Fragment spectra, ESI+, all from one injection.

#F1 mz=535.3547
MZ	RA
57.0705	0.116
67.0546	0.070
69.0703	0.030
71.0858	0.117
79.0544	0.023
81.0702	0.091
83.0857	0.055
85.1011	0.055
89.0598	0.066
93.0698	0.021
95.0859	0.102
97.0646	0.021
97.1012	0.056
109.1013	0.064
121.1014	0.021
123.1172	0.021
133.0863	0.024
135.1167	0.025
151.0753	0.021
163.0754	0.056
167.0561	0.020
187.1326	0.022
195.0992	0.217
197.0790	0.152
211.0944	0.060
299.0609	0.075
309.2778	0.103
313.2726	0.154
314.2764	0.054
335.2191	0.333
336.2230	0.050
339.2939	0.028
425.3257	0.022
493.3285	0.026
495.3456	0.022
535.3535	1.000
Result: Small ions: 135.1167 C10H15+, 123.1172 C9H15+, 121.1014 C9H13+, 109.1013 C8H13+, 97.1012 C7H13+, 95.0859 C7H11+, 93.0698 C7H9+, 89.0598 C4H9O2+, 85.1011 C6H13+, 83.0857 C6H11+, 81.0702 C6H9+, 79.0544 C6H7+, 71.0858 C5H11+, 69.0703 C5H9+, 67.0546 C5H7+, 57.0705 C4H9+. Retention time: 317 s.

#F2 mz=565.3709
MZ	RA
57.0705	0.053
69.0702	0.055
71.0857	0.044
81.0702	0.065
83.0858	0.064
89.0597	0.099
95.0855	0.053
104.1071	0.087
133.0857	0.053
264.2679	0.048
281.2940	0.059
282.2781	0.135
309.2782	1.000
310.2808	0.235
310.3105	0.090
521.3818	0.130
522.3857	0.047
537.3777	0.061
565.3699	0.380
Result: Losses from the precursor: CO2 to 521.3818. Small ions: 104.1071 C5H14NO+, 95.0855 C7H11+, 89.0597 C4H9O2+, 83.0858 C6H11+, 81.0702 C6H9+, 69.0702 C5H9+, 57.0705 C4H9+. Retention time: 320 s.

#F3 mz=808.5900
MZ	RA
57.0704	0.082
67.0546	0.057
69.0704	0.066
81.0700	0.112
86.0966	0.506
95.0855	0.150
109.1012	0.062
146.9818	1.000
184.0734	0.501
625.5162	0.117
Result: Likely formula C44H84NO8P ([M+Na]+, ion C44H84NNaO8P+). Class: Glycerophospholipids. Retention time: 320 s.
Peaks: 57.0704: C4H9+; 67.0546: C5H7+; 69.0704: C5H9+; 81.0700: C6H9+; 86.0966: C5H12N+; 95.0855: C7H11+; 109.1012: C8H13+; 146.9818: C2H5NaO4P+

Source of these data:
Source: Homo sapiens
Acquired on: Q Exactive
Study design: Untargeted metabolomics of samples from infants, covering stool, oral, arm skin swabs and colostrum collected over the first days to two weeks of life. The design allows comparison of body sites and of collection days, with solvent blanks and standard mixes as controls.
Material: feces
Extract: ethanol-water (9:1)
Time: day 5
Method: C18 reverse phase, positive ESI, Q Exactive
